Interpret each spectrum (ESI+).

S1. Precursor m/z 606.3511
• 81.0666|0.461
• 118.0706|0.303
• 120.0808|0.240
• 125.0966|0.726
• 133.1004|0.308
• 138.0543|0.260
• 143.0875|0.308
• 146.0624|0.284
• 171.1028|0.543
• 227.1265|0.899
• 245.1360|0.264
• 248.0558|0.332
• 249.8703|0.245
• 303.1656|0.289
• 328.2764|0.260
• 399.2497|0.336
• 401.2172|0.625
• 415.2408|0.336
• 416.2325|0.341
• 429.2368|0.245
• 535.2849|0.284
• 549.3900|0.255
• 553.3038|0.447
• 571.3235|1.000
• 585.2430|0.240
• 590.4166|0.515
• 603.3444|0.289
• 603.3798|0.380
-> Ion formula C29H52NO12+; adduct and structure open. This scan alone may not settle the call. It comes off at 259 s.

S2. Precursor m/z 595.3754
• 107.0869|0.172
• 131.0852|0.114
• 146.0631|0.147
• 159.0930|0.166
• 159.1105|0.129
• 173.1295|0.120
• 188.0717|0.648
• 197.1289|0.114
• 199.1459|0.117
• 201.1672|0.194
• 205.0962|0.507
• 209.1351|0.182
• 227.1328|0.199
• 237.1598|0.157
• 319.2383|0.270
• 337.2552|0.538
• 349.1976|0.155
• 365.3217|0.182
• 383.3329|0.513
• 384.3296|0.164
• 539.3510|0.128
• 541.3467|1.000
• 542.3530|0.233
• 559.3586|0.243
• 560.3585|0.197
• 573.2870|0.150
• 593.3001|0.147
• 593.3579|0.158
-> Ion formula C35H51N2O6+; adduct and structure open. It comes off at 250 s.

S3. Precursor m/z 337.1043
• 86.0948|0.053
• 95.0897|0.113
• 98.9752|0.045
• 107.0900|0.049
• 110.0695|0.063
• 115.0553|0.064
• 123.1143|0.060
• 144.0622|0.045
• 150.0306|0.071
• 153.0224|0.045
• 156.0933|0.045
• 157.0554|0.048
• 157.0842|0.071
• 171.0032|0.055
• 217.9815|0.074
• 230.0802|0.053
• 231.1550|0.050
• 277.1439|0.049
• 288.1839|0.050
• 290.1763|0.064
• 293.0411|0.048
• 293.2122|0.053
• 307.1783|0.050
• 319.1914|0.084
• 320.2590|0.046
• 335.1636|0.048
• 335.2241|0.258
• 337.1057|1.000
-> By mass alone: 150.0306 C6H4N3O2+. It comes off at 257 s.

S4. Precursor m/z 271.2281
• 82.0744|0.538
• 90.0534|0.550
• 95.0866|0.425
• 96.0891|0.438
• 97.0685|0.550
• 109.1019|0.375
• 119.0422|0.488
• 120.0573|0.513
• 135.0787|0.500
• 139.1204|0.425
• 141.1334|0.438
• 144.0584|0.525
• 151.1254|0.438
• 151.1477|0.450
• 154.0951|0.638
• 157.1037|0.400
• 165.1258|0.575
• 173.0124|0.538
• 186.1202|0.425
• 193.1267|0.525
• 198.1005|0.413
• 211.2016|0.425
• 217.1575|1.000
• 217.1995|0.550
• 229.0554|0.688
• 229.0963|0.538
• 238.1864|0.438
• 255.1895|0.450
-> Ion formula C16H31O3+; adduct and structure open. This scan alone may not settle the call. Much of the strong signal is not assigned to this ion. It comes off at 262 s.

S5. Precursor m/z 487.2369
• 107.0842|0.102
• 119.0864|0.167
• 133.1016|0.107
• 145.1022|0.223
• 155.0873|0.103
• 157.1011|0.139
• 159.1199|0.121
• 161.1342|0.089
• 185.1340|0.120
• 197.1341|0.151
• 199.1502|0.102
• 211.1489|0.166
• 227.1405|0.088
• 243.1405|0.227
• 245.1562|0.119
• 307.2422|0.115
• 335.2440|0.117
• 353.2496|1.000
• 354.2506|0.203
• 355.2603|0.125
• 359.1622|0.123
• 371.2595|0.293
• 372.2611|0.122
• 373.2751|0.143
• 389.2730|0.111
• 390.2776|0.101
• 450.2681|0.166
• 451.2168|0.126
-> Precursor loses 2 H2O to 451.2168. By mass alone: 157.1011 C12H13+, 145.1022 C11H13+, 133.1016 C10H13+, 119.0864 C9H11+. It comes off at 200 s.

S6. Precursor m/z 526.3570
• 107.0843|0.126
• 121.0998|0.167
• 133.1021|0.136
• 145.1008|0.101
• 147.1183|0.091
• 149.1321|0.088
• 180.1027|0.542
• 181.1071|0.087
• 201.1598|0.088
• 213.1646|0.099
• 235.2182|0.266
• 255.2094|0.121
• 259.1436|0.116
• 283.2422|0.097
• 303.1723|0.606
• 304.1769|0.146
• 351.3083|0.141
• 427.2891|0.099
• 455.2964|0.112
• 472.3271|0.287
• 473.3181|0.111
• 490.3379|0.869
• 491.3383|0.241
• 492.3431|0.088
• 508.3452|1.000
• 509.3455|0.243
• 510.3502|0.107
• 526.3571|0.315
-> C29H52NO5S+; most likely C29H51NO5S as [M+H]+. No structure assigned. Likely class: Steroids and steroid derivatives. It comes off at 225 s.
Possible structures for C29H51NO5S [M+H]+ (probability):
- 6% CSCCC(NCCCC(C)C1CCC2C3C(O)CC4CC(O)CCC4(C)C3CC(O)C12C)C(=O)O
- 4% CCC1C(O)C2C(CC(O)C3(C)C(C(C)CCCNC(CS)C(=O)O)CCC23)C2(C)CCC(O)CC12 (in silico)
- 90% none of these
Annotated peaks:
- 526.3571: precursor
- 508.3452: C29H50NO4S+ (loss of H2O)
- 490.3379: C29H48NO3S+ (loss of 2 H2O)
- 472.3271: C29H46NO2S+ (loss of 3 H2O)
- 427.2891: C24H43O4S+ (loss of C5H9NO)
- 351.3083: C23H43S+ (loss of C6H9NO5)
- 283.2422: C21H31+
- 213.1646: C16H21+
- 180.1027: C10H14NO2+
- 149.1321: C11H17+
- 145.1008: C11H13+
- 133.1021: C10H13+

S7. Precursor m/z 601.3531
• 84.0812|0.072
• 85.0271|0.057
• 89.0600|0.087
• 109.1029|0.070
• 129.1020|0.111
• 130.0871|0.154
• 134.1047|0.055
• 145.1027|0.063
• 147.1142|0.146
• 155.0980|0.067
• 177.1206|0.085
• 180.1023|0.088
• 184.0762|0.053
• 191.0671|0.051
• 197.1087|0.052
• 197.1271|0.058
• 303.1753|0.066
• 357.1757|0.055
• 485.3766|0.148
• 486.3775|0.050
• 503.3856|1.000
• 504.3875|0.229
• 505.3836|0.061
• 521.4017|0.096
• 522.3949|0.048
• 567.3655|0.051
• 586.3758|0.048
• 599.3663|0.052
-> Best ion formula, uncertain: C30H53N2O8S+. Likely class: Steroids and steroid derivatives. It comes off at 197 s.
Annotated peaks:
- 567.3655: C30H51N2O8+ (loss of H2S)
- 503.3856: C30H51N2O4+ (loss of H2O4S)
- 485.3766: C27H53N2O3S+ (loss of C3O5)
- 197.1087: C13H13N2+
- 191.0671: C6H11N2O5+
- 184.0762: C12H10NO+
- 180.1023: C10H14NO2+
- 147.1142: C6H15N2O2+
- 130.0871: C6H12NO2+
- 129.1020: C6H13N2O+
- 84.0812: C5H10N+

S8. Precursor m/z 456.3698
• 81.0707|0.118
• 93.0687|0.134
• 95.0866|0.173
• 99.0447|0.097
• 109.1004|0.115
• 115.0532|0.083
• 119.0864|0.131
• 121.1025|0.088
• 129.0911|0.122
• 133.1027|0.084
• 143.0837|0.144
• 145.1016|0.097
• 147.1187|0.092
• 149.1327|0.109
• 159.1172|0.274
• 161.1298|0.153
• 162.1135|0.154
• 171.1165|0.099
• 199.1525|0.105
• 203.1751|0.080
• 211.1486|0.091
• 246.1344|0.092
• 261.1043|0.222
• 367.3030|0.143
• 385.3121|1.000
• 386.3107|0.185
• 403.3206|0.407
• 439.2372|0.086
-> C26H50NO5+; most likely C26H46O5 as [M+NH4]+. No structure assigned. Likely class: Steroids and steroid derivatives. It comes off at 230 s.
Possible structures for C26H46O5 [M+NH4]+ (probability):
- 21% CC(O)C(O)CCC(C)C1CCC2C3C(O)CC4CC(O)CCC4(C)C3CC(O)C12C
- 7% CCC(O)CCC1(C)CCC(O)C2C1CC(O)C1(C)C(C(C)CC(C)C(=O)O)CCC21
- 6% CC(CCC(O)CCO)C1CCC2C3C(O)CC4CC(O)CCC4(C)C3CC(O)C12C
- 66% none of these
Annotated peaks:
- 403.3206: C26H43O3+ (loss of 2 H2O + NH3)
- 385.3121: C26H41O2+ (loss of H9NO3)
- 246.1344: C11H20NO5+
- 211.1486: C16H19+
- 171.1165: C13H15+
- 162.1135: C7H16NO3+
- 159.1172: C12H15+
- 149.1327: C11H17+
- 145.1016: C11H13+
- 129.0911: C7H13O2+
- 119.0864: C9H11+
- 99.0447: C5H7O2+
- 95.0866: C7H11+
- 81.0707: C6H9+

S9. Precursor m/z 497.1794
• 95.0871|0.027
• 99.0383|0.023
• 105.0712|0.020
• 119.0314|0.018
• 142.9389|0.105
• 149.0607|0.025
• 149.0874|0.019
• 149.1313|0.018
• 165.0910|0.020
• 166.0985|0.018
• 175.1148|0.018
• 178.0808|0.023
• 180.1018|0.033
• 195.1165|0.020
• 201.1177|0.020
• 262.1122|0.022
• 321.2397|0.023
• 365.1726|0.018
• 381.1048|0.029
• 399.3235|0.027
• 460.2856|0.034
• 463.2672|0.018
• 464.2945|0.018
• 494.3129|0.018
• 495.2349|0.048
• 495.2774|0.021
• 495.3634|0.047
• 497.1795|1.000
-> Best ion formula, uncertain: C25H30NaO9+. This scan alone may not settle the call. It comes off at 260 s.

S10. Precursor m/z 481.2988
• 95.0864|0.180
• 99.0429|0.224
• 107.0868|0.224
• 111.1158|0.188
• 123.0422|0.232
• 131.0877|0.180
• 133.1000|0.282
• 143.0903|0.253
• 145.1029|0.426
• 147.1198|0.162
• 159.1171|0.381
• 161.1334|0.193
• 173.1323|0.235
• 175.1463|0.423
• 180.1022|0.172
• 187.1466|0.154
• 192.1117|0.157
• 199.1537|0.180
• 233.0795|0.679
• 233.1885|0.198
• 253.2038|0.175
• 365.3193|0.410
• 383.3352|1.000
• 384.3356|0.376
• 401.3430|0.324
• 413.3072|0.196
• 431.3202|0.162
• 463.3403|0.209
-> By mass alone: 173.1323 C13H17+, 161.1334 C12H17+, 159.1171 C12H15+. It comes off at 252 s.

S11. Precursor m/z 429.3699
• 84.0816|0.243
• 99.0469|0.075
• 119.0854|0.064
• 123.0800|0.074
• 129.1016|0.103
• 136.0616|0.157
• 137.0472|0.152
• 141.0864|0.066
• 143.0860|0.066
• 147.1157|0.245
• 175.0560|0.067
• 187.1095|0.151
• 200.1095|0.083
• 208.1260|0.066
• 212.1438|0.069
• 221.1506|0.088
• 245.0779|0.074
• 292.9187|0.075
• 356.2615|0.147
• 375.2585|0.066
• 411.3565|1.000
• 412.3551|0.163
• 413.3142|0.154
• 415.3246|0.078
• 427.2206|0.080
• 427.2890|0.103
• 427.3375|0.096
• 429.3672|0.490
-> By mass alone: 143.0860 C11H11+, 119.0854 C9H11+, 84.0816 C5H10N+. Possible markers: 84.0816 (lysine or pipecolate immonium). It comes off at 248 s.

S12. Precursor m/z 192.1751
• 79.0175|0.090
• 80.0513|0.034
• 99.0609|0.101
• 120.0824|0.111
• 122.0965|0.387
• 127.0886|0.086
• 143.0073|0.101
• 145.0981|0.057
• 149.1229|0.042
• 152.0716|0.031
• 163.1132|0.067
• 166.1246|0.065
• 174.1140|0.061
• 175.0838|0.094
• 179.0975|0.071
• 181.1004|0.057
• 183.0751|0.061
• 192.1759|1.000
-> Best ion formula, uncertain: C13H22N+. It comes off at 198 s.

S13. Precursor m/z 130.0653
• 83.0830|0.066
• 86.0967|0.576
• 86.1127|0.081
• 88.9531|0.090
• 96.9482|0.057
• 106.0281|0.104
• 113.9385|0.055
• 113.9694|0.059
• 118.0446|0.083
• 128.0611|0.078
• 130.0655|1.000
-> Ion formula C9H8N+; adduct and structure open. May be an in-source fragment. It comes off at 195 s.

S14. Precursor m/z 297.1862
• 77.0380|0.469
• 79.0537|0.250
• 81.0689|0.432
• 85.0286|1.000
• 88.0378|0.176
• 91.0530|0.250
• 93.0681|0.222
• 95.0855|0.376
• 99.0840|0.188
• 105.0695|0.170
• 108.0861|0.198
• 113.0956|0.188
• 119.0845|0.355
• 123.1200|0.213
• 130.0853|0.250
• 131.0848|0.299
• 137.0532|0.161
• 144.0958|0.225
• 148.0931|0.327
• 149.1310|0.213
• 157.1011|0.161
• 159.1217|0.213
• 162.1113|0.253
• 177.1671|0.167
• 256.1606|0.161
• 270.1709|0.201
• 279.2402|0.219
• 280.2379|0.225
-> Best ion formula, uncertain: C20H25O2+. Much of the strong signal is not assigned to this ion. It comes off at 248 s.

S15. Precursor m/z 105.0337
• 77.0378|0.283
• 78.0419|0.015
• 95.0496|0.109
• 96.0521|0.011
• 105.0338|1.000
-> Ion formula C7H5O+; adduct and structure open. This scan alone may not settle the call. It comes off at 211 s.

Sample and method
Organism or sample type: Homo sapiens
Acquired on: maXis
Material: stool
Extract: 90% ethanol
Cesarean delivery: No
Clinical group: rotavirus vaccine non-responder
Treatment: antibiotic use: <1 month
Data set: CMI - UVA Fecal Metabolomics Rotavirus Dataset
